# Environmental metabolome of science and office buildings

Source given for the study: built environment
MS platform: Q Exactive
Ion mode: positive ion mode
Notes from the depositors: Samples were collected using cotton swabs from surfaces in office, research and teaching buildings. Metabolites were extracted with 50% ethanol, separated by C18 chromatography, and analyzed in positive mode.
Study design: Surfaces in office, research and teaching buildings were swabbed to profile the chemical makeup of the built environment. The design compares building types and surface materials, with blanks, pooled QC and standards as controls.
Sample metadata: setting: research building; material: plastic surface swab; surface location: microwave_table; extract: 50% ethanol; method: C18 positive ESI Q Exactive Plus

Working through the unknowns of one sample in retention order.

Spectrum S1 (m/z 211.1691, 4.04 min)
95.085 21 C7H11+
99.044 11 C5H7O2+
105.033 54
107.085 16 C8H11+
109.101 60 C8H13+
119.085 16
123.080 12 C8H11O+
133.101 17 C10H13+
135.117 55 C10H15+
137.096 14 C9H13O+
149.060 100
153.091 11 C9H13O2+
175.148 21 C13H19+
193.159 19 C13H21O+
Annotation: C13H23O2+; most likely C13H22O2 as [M+H]+. No structure assigned. Estimated probability 0.98.

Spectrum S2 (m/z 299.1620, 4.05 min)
55.055 37 C4H7+
57.070 75 C4H9+
71.049 20 C4H7O+
83.085 34 C6H11+
98.984 14 H4O4P+
99.044 51 C5H7O2+
101.096 57 C6H13O+
107.049 22 C7H7O+
111.044 37 C6H7O2+
125.096 19 C8H13O+
143.010 15 C2H8O5P+
189.112 22
199.073 100 C6H16O5P+
299.162 41 C12H28O6P+ (precursor)
Annotation: Likely Bis(2-butoxyethyl) hydrogen phosphate, CCCCOCCOP(=O)(O)OCCOCCCC or a close isomer (C12H27O6P, [M+H]+). Estimated probability 0.71.
Candidates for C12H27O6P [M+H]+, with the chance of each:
  Bis(2-butoxyethyl) hydrogen phosphate, CCCCOCCOP(=O)(O)OCCOCCCC (0.23)
  something else (0.77)

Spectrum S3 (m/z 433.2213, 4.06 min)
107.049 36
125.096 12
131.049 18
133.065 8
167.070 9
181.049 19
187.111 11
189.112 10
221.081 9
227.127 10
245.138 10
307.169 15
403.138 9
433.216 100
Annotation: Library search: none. Tentative formulas, best first: C24H33O7+ (score 0.81, explains 95%). Top candidate: [M+H]+ of C24H32O7. If C24H33O7+: assigned ions: 307.169 C21H23O2+, 245.138 C12H21O5+, 227.127 C12H19O4+, 221.081 C12H13O4+, 189.112 C9H17O4+, 187.111 C13H15O+, 181.049 C9H9O4+, 167.070 C9H11O3+, 133.065 C9H9O+, 131.049 C9H7O+, 125.096 C8H13O+, 107.049 C7H7O+.

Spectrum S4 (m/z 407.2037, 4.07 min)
59.049 2 C3H7O+
143.070 2 C7H11O3+
167.068 2 C7H12NaO3+
199.096 2 C10H15O4+
213.112 5 C11H17O4+
233.115 4 C12H18NaO3+
251.125 47 C12H20NaO4+
252.129 4
265.141 3 C13H22NaO4+
293.135 7 C14H22NaO5+
373.185 5
389.193 9 C20H30NaO6+
407.202 100 C20H32NaO7+ (precursor)
Annotation: C20H32NaO7+; most likely C20H32O7 as [M+Na]+. No structure assigned. Estimated probability 0.78.

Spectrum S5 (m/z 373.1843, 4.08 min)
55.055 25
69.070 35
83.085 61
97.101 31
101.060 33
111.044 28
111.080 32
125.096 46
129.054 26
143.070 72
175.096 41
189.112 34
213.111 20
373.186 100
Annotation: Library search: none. Tentative formulas, best first: C18H29O8+ (score 0.27, explains 92%). Fragments with one fitting formula: 143.070 C7H11O3+, 129.054 C6H9O3+, 125.096 C8H13O+, 111.080 C7H11O+, 111.044 C6H7O2+, 101.060 C5H9O2+, 97.101 C7H13+, 83.085 C6H11+, 69.070 C5H9+, 55.055 C4H7+.

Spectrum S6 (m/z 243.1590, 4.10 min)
71.049 34 C4H7O+
93.070 20 C7H9+
95.085 21 C7H11+
99.044 57 C5H7O2+
107.085 20 C8H11+
109.065 22 C7H9O+
123.080 20 C8H11O+
133.101 40 C10H13+
139.112 20 C9H15O+
163.112 29 C11H15O+
173.132 27
191.143 22
209.153 23
227.128 100 C12H19O4+
Annotation: C13H23O4+; most likely C13H22O4 as [M+H]+. No structure assigned. Estimated probability 0.79.

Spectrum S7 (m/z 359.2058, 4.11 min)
55.055 42 C4H7+
69.070 54 C5H9+
83.085 91 C6H11+
97.101 42 C7H13+
111.080 47 C7H11O+
125.096 48 C8H13O+
143.070 81 C7H11O3+
175.097 35 C8H15O4+
177.054 44 C10H9O3+
231.122 30 C11H19O5+
313.106 58
313.143 36
341.138 32
359.205 100 C18H31O7+ (precursor)
Annotation: Ion formula probably C18H31O7+. Estimated probability 0.57.
Candidates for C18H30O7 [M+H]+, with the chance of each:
  9-[(8-carboxyoctanoyl)oxy]-9-oxononanoic acid, O=C(O)CCCCCCCC(=O)OC(=O)CCCCCCCC(=O)O (0.16)
  something else (0.84)

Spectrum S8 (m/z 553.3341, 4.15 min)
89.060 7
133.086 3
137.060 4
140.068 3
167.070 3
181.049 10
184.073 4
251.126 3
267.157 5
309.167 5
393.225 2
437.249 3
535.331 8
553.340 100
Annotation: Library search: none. No formula scored well. Fragments with one fitting formula: 137.060 C8H9O2+, 133.086 C6H13O3+, 89.060 C4H9O2+. Commonly read as 133.086 (polyethylene glycol unit), 89.060 (polyethylene glycol unit), though other structures fit.

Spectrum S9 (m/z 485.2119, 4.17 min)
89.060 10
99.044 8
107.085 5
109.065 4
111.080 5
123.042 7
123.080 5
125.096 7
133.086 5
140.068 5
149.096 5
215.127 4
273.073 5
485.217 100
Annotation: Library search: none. No formula scored well. Fragments with one fitting formula: 149.096 C10H13O+, 133.086 C6H13O3+, 125.096 C8H13O+, 123.080 C8H11O+, 111.080 C7H11O+, 109.065 C7H9O+, 107.085 C8H11+, 99.044 C5H7O2+, 89.060 C4H9O2+. Commonly read as 133.086 (polyethylene glycol unit), 89.060 (polyethylene glycol unit), though other structures fit.

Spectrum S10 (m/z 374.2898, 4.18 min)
99.044 20 C5H7O2+
107.085 21 C8H11+
123.080 14 C8H11O+
125.096 32 C8H13O+
127.112 21 C8H15O+
155.106 24 C9H15O2+
169.122 15 C10H17O2+
175.148 13 C13H19+
189.127 14 C13H17O+
193.158 40 C13H21O+
211.169 79 C13H23O2+
275.199 21 C18H27O2+
293.210 65 C18H29O3+
311.221 100 C18H31O4+
Annotation: Composition C20H40NO5+; not identified further. A better scan would help confirm this. Estimated probability 0.91.

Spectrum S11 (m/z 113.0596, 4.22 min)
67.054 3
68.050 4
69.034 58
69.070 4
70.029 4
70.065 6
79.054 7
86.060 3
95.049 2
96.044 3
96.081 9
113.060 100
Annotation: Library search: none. No formula scored well. Fragments with one fitting formula: 79.054 C6H7+, 70.029 C3H4NO+, 69.070 C5H9+, 69.034 C4H5O+, 68.050 C4H6N+, 67.054 C5H7+.

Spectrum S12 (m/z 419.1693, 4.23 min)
99.044 32 C5H7O2+
125.096 16 C8H13O+
167.070 84 C9H11O3+
168.073 25
181.049 29 C9H9O4+
191.070 13 C11H11O3+
205.086 18 C12H13O3+
209.080 12 C11H13O4+
217.085 16 C13H13O3+
247.097 14 C14H15O4+
315.086 39 C17H15O6+
330.109 100 C18H18O6+•
331.113 15
383.148 12 C22H23O6+
Annotation: Tentatively syringaresinol, COc1cc(C2OCC3C(c4cc(OC)c(O)c(OC)c4)OCC23)cc(OC)c1O (C22H26O8, [M+H]+). Estimated probability 0.60.
Candidates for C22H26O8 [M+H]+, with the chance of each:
  syringaresinol, COc1cc(C2OCC3C(c4cc(OC)c(O)c(OC)c4)OCC23)cc(OC)c1O (0.60)
  COc1cc(O)cc(OC)c1C1OCC2C(c3c(OC)cc(O)cc3OC)OCC12 (0.03)
  something else (0.37)

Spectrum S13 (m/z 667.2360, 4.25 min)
83.049 2 C5H7O+
89.060 4 C4H9O2+
137.060 3 C8H9O2+
140.068 5
149.023 3 C8H5O3+
167.070 4 C9H11O3+
184.073 7 C9H12O4+•
203.068 2 C10H12NaO3+
205.048 4 C9H10NaO4+
425.120 3 C21H22NaO8+
440.144 26 C22H25NaO8+•
441.148 4
649.352 2
667.234 100 C33H40NaO13+ (precursor)
Annotation: [M+Na]+ of C33H40O13; a weak lead is COc1cc(C(O)C(CO)Oc2c(OC)cc(C3OCC4C(c5cc(OC)c(O)c(OC)c5)OCC34)cc2OC)cc(OC)c1O or something close to it. Likely class: Furanoid lignans. Estimated probability 0.51.
Candidates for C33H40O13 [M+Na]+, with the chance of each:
  COc1cc(C(O)C(CO)Oc2c(OC)cc(C3OCC4C(c5cc(OC)c(O)c(OC)c5)OCC34)cc2OC)cc(OC)c1O (0.32)
  COc1cc(C2OCC3C(c4cc(OC)c(OC(CO)C(O)c5ccc(OC)c(O)c5OC)c(OC)c4)OCC23)cc(OC)c1O (0.21)
  something else (0.47)

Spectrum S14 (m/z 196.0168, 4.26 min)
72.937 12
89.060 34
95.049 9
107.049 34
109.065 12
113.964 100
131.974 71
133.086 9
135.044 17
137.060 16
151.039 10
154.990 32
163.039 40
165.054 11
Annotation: Likely iron adduct ion: FeC6H10N3O+. Estimated probability 0.60.

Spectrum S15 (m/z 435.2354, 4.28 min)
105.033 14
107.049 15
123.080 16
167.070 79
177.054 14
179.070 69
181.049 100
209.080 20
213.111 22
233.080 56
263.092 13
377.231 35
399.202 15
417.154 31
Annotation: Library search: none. Tentative formulas, best first: C22H36NaO7+ (score 0.28, explains 83%). Fragments with one fitting formula: 123.080 C8H11O+, 107.049 C7H7O+.

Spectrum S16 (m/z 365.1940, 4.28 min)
58.065 4
91.054 17 C7H7+
99.044 7 C5H7O2+
109.065 4 C7H9O+
123.042 6 C5H8NaO2+
165.091 5 C10H13O2+
167.070 5 C9H11O3+
195.099 9 C9H16NaO3+
209.115 4 C10H18NaO3+
265.141 4 C13H22NaO4+
272.258 7
323.150 4
347.184 9
365.193 100 C18H30NaO6+ (precursor)
Annotation: C18H30NaO6+; most likely C18H30O6 as [M+Na]+. No structure assigned. Estimated probability 0.75.

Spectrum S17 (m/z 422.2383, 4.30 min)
83.085 23 C6H11+
97.101 19 C7H13+
123.042 35
125.096 35 C8H13O+
143.070 38 C7H11O3+
175.096 35 C8H15O4+
189.112 45 C9H17O4+
199.096 24 C10H15O4+
213.112 68 C11H17O4+
217.107 70 C10H17O5+
227.127 96 C12H19O4+
231.122 62 C11H19O5+
245.138 100 C12H21O5+
387.201 86 C19H31O8+
Annotation: Ion formula probably C19H36NO9+.

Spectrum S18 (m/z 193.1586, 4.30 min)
81.070 5 C6H9+
93.070 14 C7H9+
95.085 6 C7H11+
105.070 14 C8H9+
107.085 18 C8H11+
119.085 16 C9H11+
123.117 5 C9H15+
133.065 14
133.101 34 C10H13+
135.117 100 C10H15+
136.120 6
161.059 28
175.148 48 C13H19+
193.159 27 C13H21O+ (precursor)
Annotation: C13H21O+; most likely C13H20O as [M+H]+. No structure assigned. Estimated probability 0.80.
Candidates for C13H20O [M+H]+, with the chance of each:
  Ionone, CC(=O)C=CC1C(C)=CCCC1(C)C (0.05)
  1-(3-methyl-6-prop-1-en-2-ylcyclohex-2-en-1-yl)propan-2-one, C=C(C)C1CCC(C)=CC1CC(C)=O (0.05)
  pseudoionone, CC(=O)C=CC=C(C)CCC=C(C)C (0.04)
  something else (0.86)

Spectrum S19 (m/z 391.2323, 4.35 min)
71.085 17 C5H11+
83.085 30 C6H11+
97.101 18 C7H13+
111.080 18 C7H11O+
125.096 25 C8H13O+
149.023 100 C8H5O3+
167.034 12 C8H7O4+
175.096 23 C8H15O4+
189.112 19 C9H17O4+
203.127 17 C10H19O4+
217.143 20 C11H21O4+
231.122 19 C11H19O5+
245.138 24 C12H21O5+
373.224 28
Annotation: Ion formula probably C19H35O8+.

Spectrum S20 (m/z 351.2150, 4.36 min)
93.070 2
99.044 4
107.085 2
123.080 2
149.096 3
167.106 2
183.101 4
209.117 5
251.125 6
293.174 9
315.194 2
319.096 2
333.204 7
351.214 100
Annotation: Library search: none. Tentative formulas, best first: C18H32NaO5+ (score 0.17, explains 91%). Precursor loses H2O to 333.204, 2 H2O to 315.194. Fragments with one fitting formula: 149.096 C10H13O+, 123.080 C8H11O+, 107.085 C8H11+, 99.044 C5H7O2+, 93.070 C7H9+.

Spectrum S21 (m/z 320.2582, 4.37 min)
58.065 9 C3H8N+
69.070 4 C5H9+
81.070 3 C6H9+
91.054 36 C7H7+
93.070 4 C7H9+
95.049 3 C6H7O+
95.085 4 C7H11+
99.044 4 C5H7O2+
107.085 3 C8H11+
125.096 3 C8H13O+
228.196 21 C13H26NO2+
289.085 7
303.158 4
320.258 100 C20H34NO2+ (precursor)
Annotation: C20H34NO2+; most likely C20H34NO2 as [M]+. No structure assigned. Estimated probability 0.90.
Candidates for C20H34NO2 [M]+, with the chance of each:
  C[N+](C)(CCCCCCCCCCC(=O)O)Cc1ccccc1 (in silico) (0.21)
  something else (0.79)

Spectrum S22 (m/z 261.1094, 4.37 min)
81.070 1 C6H9+
83.049 1 C5H7O+
93.069 1 C7H9+
95.086 2 C7H11+
107.085 1 C8H11+
119.086 1 C9H11+
123.081 1 C8H11O+
136.051 1 C8H8O2+•
137.060 1 C8H9O2+
145.101 1 C11H13+
149.096 1 C10H13O+
173.095 1 C12H13O+
243.101 1
261.109 100 C13H18NaO4+ (precursor)
Annotation: C13H18NaO4+; most likely C13H18O4 as [M+Na]+. No structure assigned. A better scan would help confirm this. Estimated probability 0.79.

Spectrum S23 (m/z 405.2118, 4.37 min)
97.101 19 C7H13+
125.096 33 C8H13O+
143.070 35 C7H11O3+
149.058 16
189.112 30 C9H17O4+
199.096 28 C10H15O4+
203.070 16 C12H11O3+
213.112 20 C11H17O4+
217.106 20 C10H17O5+
227.128 72 C12H19O4+
245.138 23 C12H21O5+
249.110 100
291.120 15
387.202 51 C19H31O8+
Annotation: Composition C19H33O9+; not identified further. Likely class: Glycerolipids. Estimated probability 0.93.

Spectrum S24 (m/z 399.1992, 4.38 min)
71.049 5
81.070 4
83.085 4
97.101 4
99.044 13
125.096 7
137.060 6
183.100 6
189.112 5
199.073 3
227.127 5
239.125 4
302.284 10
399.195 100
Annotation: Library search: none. No formula scored well. Fragments with one fitting formula: 137.060 C8H9O2+, 125.096 C8H13O+, 99.044 C5H7O2+, 97.101 C7H13+, 83.085 C6H11+, 81.070 C6H9+, 71.049 C4H7O+.

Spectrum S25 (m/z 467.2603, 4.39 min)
99.044 6 C5H7O2+
123.041 12 C5H8NaO2+
125.096 7 C8H13O+
207.099 6 C10H16NaO3+
209.115 6 C10H18NaO3+
227.127 8 C12H19O4+
251.125 47 C12H20NaO4+
265.141 10 C13H22NaO4+
293.135 7 C14H22NaO5+
309.166 8 C15H26NaO5+
351.177 9 C17H28NaO6+
367.209 6 C18H32NaO6+
449.253 10
467.264 100 C23H40NaO8+ (precursor)
Annotation: C23H40NaO8+; most likely C23H40O8 as [M+Na]+. No structure assigned. A better scan would help confirm this. Estimated probability 0.78.

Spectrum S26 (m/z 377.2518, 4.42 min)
55.055 22 C4H7+
67.054 10 C5H7+
79.054 16 C6H7+
81.070 14 C6H9+
83.085 23 C6H11+
97.101 69 C7H13+
107.085 27 C8H11+
125.096 88 C8H13O+
143.107 31 C8H15O2+
173.081 11 C8H13O4+
199.132 9 C11H19O3+
217.143 100 C11H21O4+
218.147 9
359.243 64 C19H35O6+
Annotation: Ion formula probably C19H37O7+.

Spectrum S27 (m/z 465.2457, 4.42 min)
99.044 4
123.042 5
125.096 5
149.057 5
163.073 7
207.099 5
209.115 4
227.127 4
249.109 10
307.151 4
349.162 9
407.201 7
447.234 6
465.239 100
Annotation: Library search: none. Tentative formulas, best first: C23H38NaO8+ (score 0.64, explains 86%). Top candidate: [M+Na]+ of C23H38O8. If C23H38NaO8+: assigned ions: 447.234 C23H36NaO7+, 349.162 C17H26NaO6+, 307.151 C15H24NaO5+, 249.109 C12H18NaO4+, 227.127 C12H19O4+, 209.115 C10H18NaO3+, 207.099 C10H16NaO3+, 163.073 C8H12NaO2+, 149.057 C7H10NaO2+, 125.096 C8H13O+, 123.042 C5H8NaO2+, 99.044 C5H7O2+. Precursor loses H2O to 447.234.

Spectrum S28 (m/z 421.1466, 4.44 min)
81.070 4 C6H9+
89.060 3 C4H9O2+
99.081 4 C6H11O+
111.044 3 C6H7O2+
123.042 5 C5H8NaO2+
125.096 3 C8H13O+
137.059 4 C8H9O2+
155.070 4 C8H11O3+
167.070 3 C9H11O3+
173.081 8 C8H13O4+
217.106 4 C10H17O5+
305.135 7 C15H22NaO5+
403.205 3
421.144 100 C19H26NaO9+ (precursor)
Annotation: C19H26NaO9+; most likely C19H26O9 as [M+Na]+. No structure assigned. Estimated probability 0.80.

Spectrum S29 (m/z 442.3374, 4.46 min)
57.034 8 C3H5O+
59.049 100 C3H7O+
115.075 4 C6H11O2+
117.091 50 C6H13O2+
175.133 22 C9H19O3+
233.174 7 C12H25O4+
425.310 8 C21H45O8+
Annotation: [M+NH4]+ of C21H44O8, probably PPG (7), CC(O)COC(C)COC(C)COC(C)COC(C)COC(C)COC(C)CO. Likely class: Organooxygen compounds. Estimated probability 0.84.
Candidates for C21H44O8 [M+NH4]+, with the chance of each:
  PPG (7), CC(O)COC(C)COC(C)COC(C)COC(C)COC(C)COC(C)CO (0.84)
  CC(O)COCC(C)OCC(C)OCC(C)OCC(C)OCC(C)OCC(C)O (0.03)
  something else (0.13)
